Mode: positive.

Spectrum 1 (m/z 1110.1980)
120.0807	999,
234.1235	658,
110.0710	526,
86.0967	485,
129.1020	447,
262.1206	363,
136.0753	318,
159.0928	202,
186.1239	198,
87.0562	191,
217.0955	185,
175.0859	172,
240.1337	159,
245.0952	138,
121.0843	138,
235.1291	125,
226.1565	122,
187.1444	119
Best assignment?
Small ions: 129.1020 C6H13N2O+, 120.0807 C8H10N+, 110.0710 C5H8N3+, 86.0967 C5H12N+. Commonly read as 120.0807 (phenylalanine immonium), 110.0710 (histidine immonium), 86.0967 (leucine or isoleucine immonium), though other structures fit. Retention time: 291 s.

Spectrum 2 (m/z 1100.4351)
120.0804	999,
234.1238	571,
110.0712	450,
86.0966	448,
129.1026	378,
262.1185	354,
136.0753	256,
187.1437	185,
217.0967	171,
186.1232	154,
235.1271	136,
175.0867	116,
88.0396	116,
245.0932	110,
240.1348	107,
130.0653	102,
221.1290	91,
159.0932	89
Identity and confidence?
Small ions: 130.0653 C9H8N+, 129.1026 C6H13N2O+, 120.0804 C8H10N+, 110.0712 C5H8N3+, 88.0396 C3H6NO2+, 86.0966 C5H12N+. Commonly read as 120.0804 (phenylalanine immonium), 110.0712 (histidine immonium), 86.0966 (leucine or isoleucine immonium), though other structures fit. Retention time: 293 s.

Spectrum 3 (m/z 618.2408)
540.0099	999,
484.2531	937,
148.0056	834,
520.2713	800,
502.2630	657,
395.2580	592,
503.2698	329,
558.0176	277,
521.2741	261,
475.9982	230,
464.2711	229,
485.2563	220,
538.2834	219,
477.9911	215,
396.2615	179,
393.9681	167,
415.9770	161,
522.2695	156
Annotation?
C26H45NNaO10S2+; most likely C26H45NO10S2 as [M+Na]+. No structure assigned. Likely class: Steroids and steroid derivatives. Estimated probability 0.96. Retention time: 341 s.
Peaks: 148.0056 C4H6NO3S+; 395.2580 C21H40NaO3S+; 520.2713 C26H43NNaO6S+ loss of H2O4S

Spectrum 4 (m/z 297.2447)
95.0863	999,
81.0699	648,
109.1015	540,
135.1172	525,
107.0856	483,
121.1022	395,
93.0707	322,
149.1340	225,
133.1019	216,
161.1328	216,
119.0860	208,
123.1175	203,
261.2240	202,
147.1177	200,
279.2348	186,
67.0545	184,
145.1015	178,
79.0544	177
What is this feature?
Mass differences fit H2O to 279.2348, 2 H2O to 261.2240. Small ions: 135.1172 C10H15+, 109.1015 C8H13+, 81.0699 C6H9+, 79.0544 C6H7+, 67.0545 C5H7+. Retention time: 350 s.

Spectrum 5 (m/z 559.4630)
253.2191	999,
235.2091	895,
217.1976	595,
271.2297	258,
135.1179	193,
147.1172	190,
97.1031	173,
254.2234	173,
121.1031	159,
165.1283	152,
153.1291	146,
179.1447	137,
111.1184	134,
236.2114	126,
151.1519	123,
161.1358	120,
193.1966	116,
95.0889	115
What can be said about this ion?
Small ions: 147.1172 C11H15+. Retention time: 417 s.

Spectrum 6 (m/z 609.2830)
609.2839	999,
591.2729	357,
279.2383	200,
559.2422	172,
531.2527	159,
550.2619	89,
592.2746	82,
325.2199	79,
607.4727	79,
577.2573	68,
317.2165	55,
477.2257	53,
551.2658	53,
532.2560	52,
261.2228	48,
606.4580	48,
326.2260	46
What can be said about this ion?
Mass differences fit H2O to 591.2729, CH4O to 577.2573. Retention time: 502 s.

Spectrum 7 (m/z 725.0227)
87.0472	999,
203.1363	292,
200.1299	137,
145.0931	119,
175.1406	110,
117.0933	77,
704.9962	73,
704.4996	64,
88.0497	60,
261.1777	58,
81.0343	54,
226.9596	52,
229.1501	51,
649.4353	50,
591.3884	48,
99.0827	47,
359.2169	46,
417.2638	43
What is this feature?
No confident match or formula. Retention time: 587 s.

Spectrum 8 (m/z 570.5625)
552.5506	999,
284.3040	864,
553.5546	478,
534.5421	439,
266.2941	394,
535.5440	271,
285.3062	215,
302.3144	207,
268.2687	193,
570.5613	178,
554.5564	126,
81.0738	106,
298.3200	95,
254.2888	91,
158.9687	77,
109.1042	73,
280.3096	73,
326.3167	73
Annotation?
Mass differences fit H2O to 552.5506, 2 H2O to 534.5421. Retention time: 651 s.

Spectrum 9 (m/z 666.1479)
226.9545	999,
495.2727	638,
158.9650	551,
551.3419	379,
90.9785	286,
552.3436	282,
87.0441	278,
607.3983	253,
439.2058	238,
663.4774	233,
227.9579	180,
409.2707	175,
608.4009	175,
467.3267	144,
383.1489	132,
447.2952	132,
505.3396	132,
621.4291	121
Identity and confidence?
Small ions: 87.0441 C4H7O2+. Retention time: 697 s.

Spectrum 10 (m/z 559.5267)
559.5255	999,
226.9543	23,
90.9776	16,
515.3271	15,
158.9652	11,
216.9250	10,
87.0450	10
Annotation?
Reads as inorganic or metal-containing ion. Estimated probability 0.80. Retention time: 698 s.

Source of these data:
Organism or sample type: Mus musculus
Mass spectrometer: maXis
Preparation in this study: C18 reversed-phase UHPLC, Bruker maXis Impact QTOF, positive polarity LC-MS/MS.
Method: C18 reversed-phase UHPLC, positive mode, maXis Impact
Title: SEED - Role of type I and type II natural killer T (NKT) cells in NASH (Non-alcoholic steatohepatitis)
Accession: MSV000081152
